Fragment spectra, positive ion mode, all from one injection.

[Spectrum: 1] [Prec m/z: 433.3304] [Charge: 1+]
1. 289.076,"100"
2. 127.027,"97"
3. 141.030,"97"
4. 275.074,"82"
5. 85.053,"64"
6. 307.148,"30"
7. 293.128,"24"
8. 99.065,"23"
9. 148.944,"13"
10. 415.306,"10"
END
The ion is C27H45O4+. This scan alone may not settle the call. Some main peaks are unassigned, so the spectrum may be mixed. It comes off at 864 s.

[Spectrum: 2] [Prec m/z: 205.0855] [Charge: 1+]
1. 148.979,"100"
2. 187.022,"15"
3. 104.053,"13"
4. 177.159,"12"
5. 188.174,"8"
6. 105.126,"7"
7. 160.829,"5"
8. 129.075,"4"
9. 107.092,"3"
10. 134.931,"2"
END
Tentative composition C12H13O3+. This scan alone may not settle the call. Some main peaks are unassigned, so the spectrum may be mixed. It comes off at 866 s.

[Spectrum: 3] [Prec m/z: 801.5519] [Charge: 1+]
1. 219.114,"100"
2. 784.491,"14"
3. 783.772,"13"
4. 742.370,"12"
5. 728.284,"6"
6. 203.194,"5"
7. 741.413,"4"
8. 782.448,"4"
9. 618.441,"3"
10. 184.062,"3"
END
Tentative composition C48H73N4O6+. This scan alone may not settle the call. It comes off at 873 s.

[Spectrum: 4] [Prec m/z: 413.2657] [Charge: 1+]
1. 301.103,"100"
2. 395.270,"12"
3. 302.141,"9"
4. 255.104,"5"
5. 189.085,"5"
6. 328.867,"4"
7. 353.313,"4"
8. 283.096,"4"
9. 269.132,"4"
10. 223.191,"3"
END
Tentative composition C24H38NaO4+. This scan alone may not settle the call. It comes off at 876 s.

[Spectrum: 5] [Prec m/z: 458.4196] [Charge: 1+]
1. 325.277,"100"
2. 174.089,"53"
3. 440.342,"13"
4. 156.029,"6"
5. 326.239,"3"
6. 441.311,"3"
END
The ion is C27H56NO4+. This scan alone may not settle the call. Some main peaks are unassigned, so the spectrum may be mixed. It comes off at 879 s.

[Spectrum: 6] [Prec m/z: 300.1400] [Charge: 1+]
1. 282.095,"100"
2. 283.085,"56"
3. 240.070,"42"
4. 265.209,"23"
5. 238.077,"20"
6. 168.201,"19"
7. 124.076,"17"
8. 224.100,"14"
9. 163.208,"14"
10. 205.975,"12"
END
Unassigned. It comes off at 880 s.

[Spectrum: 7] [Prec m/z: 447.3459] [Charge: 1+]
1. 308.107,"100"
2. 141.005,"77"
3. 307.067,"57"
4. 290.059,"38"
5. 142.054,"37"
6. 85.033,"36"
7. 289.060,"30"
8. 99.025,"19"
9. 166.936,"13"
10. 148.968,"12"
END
Tentative composition C28H47O4+. Some main peaks are unassigned, so the spectrum may be mixed. It comes off at 892 s.

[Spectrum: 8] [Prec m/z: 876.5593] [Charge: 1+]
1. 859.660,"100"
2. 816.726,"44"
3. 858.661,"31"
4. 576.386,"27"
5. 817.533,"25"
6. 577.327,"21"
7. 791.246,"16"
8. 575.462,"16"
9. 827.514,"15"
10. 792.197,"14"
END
Tentative composition C45H83NO13P+. This scan alone may not settle the call. Some main peaks are unassigned, so the spectrum may be mixed. It comes off at 896 s.

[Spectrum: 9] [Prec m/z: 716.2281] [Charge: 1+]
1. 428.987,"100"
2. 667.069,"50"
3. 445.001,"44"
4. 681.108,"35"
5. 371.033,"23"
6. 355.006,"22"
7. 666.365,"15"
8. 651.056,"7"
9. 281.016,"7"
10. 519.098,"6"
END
Likely siloxane background ion. This scan alone may not settle the call. Confidence 0.93. It comes off at 901 s.

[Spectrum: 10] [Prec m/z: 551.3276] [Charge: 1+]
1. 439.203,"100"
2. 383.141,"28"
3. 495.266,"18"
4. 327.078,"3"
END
[M+H]+ of C34H47O4P; best candidate, uncertain: bis(2,4-ditert-butylphenyl) phenyl phosphate, CC(C)(C)c1ccc(OP(=O)(Oc2ccccc2)Oc2ccc(C(C)(C)C)cc2C(C)(C)C)c(C(C)(C)C)c1. Likely class: Organic phosphoric acids and derivatives. Confidence 0.55. It comes off at 901 s.
Fragment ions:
- 495.266: C30H40O4P+
- 439.203: C26H32O4P+
- 383.141: C22H24O4P+
Possible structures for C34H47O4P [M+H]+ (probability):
- bis(2,4-ditert-butylphenyl) phenyl phosphate, CC(C)(C)c1ccc(OP(=O)(Oc2ccccc2)Oc2ccc(C(C)(C)C)cc2C(C)(C)C)c(C(C)(C)C)c1 0.55
- other 0.45

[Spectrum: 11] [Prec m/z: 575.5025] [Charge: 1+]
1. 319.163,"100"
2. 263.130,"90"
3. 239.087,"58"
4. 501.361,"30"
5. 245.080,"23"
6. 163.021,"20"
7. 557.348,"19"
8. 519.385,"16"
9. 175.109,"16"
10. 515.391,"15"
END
The ion is C37H67O4+. This scan alone may not settle the call. It comes off at 902 s.

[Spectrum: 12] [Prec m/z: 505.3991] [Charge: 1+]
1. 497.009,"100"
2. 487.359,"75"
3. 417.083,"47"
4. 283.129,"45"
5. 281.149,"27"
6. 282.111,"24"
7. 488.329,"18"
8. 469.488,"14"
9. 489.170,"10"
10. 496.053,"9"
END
Tentative composition C30H53N2O4+. This scan alone may not settle the call. Some main peaks are unassigned, so the spectrum may be mixed. It comes off at 905 s.

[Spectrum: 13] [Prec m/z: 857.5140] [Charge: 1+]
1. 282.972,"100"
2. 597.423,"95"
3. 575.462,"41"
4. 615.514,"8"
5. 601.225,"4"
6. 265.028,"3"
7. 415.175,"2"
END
Tentative composition C43H79NaO13P+. This scan alone may not settle the call. It comes off at 909 s.

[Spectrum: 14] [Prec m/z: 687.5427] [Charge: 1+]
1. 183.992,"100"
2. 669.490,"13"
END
Ion C38H76N2O6P+, likely [M+H]+ of C38H75N2O6P; structure open. Likely class: Sphingolipids. This scan alone may not settle the call. Confidence 0.91. It comes off at 915 s.
Fragment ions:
- 183.992: C7H5O4P+•

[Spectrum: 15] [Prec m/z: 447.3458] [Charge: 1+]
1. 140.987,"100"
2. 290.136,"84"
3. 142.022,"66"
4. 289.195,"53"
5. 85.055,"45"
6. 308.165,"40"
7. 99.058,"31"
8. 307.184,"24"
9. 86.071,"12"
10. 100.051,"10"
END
Tentative composition C28H47O4+. This scan alone may not settle the call. Some main peaks are unassigned, so the spectrum may be mixed. It comes off at 917 s.

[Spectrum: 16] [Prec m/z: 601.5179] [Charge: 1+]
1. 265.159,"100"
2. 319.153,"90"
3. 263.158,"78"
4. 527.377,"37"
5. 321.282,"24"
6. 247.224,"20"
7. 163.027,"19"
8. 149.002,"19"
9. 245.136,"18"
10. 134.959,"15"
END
Tentative composition C39H69O4+. This scan alone may not settle the call. Some main peaks are unassigned, so the spectrum may be mixed. It comes off at 920 s.

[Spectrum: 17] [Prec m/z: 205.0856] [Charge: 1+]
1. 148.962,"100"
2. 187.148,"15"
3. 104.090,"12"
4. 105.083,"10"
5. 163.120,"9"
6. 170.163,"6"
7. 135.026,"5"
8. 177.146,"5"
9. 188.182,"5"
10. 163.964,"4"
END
The ion is C12H13O3+. This scan alone may not settle the call. Some main peaks are unassigned, so the spectrum may be mixed. It comes off at 925 s.

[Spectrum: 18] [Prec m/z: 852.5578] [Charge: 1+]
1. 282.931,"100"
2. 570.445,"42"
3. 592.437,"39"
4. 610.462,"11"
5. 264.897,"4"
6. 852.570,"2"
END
The ion is C43H83NO13P+. Another ion of the same compound would help confirm this. Some main peaks are unassigned, so the spectrum may be mixed. It comes off at 929 s.

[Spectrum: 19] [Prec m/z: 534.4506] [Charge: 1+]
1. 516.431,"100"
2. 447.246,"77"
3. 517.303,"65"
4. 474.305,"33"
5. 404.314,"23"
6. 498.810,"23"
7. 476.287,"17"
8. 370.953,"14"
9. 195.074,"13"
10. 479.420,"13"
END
Tentative composition C33H60NO4+. Some main peaks are unassigned, so the spectrum may be mixed. It comes off at 931 s.

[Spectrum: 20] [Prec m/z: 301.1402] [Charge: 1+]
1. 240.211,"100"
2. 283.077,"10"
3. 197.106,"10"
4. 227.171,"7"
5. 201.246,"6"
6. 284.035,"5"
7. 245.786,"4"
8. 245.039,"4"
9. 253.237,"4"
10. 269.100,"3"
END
Tentative composition C16H22NaO4+. This scan alone may not settle the call. It comes off at 941 s.

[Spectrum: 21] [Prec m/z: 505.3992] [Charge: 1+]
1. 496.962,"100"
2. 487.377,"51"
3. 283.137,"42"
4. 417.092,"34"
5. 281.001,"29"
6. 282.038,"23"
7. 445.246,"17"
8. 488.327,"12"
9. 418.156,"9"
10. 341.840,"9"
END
Tentative composition C30H53N2O4+. This scan alone may not settle the call. Some main peaks are unassigned, so the spectrum may be mixed. It comes off at 944 s.

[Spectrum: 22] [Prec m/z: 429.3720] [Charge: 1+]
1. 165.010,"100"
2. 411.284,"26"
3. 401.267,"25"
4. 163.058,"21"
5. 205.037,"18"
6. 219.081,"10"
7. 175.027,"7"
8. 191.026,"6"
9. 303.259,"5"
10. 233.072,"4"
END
The ion is C29H49O2+. This scan alone may not settle the call. Some main peaks are unassigned, so the spectrum may be mixed. It comes off at 948 s.

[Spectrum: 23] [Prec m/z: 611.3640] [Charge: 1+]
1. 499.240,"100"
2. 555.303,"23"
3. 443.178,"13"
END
Tentative composition C40H52O3P+. Likely class: Benzene and substituted derivatives. Confidence 0.66. It comes off at 949 s.
Fragment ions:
- 555.303: C36H44O3P+
- 499.240: C32H36O3P+
- 443.178: C28H28O3P+
Possible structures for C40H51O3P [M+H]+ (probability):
- CC(C)(C)c1ccc(OP(Oc2ccc(-c3ccccc3)cc2)Oc2ccc(C(C)(C)C)cc2C(C)(C)C)c(C(C)(C)C)c1 (in silico) 0.10
- other 0.90

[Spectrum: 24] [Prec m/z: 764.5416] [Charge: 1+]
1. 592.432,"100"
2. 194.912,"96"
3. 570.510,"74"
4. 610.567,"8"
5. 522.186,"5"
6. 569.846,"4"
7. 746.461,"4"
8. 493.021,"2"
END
Tentative composition C40H79NO10P+. Confidence 0.73. It comes off at 959 s.
Fragment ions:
- 592.432: C31H63NO7P+
- 570.510: C34H68NO5+

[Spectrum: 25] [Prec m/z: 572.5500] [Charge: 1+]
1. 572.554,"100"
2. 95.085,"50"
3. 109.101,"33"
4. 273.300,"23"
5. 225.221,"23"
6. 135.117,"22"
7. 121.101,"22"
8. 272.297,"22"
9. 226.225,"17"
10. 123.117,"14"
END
By mass alone: 135.117 C10H15+, 123.117 C9H15+, 121.101 C9H13+, 109.101 C8H13+, 95.085 C7H11+. It comes off at 959 s.

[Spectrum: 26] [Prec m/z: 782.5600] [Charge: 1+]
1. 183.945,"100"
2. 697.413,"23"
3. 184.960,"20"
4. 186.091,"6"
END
Tentative composition C44H79NO8P+. The selected precursor is its M+2 isotope peak. It comes off at 964 s.

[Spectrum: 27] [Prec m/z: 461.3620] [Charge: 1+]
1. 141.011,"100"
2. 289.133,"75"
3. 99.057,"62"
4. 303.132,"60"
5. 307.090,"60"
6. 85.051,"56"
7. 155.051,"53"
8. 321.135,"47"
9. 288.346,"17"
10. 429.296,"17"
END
Tentative composition C29H49O4+. This scan alone may not settle the call. Some main peaks are unassigned, so the spectrum may be mixed. It comes off at 965 s.

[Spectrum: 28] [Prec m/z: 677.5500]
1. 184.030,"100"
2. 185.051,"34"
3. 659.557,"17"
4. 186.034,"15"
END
Tentative composition C37H76N2O6P+. The selected precursor is its M+2 isotope peak. It comes off at 969 s.

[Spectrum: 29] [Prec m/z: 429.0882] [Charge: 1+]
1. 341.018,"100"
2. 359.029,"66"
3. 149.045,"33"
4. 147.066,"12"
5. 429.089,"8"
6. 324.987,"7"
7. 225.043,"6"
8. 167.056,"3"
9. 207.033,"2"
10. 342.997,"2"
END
Likely siloxane background ion. Confidence 0.95. It comes off at 971 s.

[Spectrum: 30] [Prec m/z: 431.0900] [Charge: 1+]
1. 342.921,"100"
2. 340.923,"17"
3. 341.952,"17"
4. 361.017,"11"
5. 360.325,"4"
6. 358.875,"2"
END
Likely inorganic or metal-containing ion. This scan alone may not settle the call. Confidence 0.78. It comes off at 974 s.

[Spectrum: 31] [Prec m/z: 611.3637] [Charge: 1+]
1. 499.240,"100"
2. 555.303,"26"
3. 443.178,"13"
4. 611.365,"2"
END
Tentative composition C40H52O3P+. Likely class: Benzene and substituted derivatives. Confidence 0.66. It comes off at 980 s.
Fragment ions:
- 611.365: precursor
- 555.303: C36H44O3P+
- 499.240: C32H36O3P+
- 443.178: C28H28O3P+
Possible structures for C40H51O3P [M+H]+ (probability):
- CC(C)(C)c1ccc(OP(Oc2ccc(-c3ccccc3)cc2)Oc2ccc(C(C)(C)C)cc2C(C)(C)C)c(C(C)(C)C)c1 (in silico) 0.10
- other 0.90

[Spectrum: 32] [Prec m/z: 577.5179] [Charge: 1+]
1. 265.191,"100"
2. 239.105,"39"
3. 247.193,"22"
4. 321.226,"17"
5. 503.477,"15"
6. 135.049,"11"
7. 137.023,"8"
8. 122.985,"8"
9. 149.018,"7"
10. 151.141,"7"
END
The ion is C37H69O4+. This scan alone may not settle the call. Some main peaks are unassigned, so the spectrum may be mixed. It comes off at 1001 s.

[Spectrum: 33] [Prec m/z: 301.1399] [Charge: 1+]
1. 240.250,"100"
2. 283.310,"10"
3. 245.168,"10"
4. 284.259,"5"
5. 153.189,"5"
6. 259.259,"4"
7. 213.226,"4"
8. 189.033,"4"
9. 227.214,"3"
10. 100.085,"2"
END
The ion is C16H22NaO4+. Another ion of the same compound would help confirm this. It comes off at 1004 s.

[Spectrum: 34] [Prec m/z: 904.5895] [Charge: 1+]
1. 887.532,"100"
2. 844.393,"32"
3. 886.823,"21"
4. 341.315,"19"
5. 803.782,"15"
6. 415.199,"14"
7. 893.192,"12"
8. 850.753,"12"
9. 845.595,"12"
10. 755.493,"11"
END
Tentative composition C47H87NO13P+. Some main peaks are unassigned, so the spectrum may be mixed. It comes off at 1013 s.

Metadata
Sample origin: Homo sapiens
Instrument: LTQ Velos ETD
Study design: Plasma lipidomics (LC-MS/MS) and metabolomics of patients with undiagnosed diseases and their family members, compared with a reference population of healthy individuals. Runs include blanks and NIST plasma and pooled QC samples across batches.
Sample: material: blood plasma; method: LC-MS/MS lipidomics, positive mode; clinical group: undiagnosed disease network participant (proband or relative)
Study: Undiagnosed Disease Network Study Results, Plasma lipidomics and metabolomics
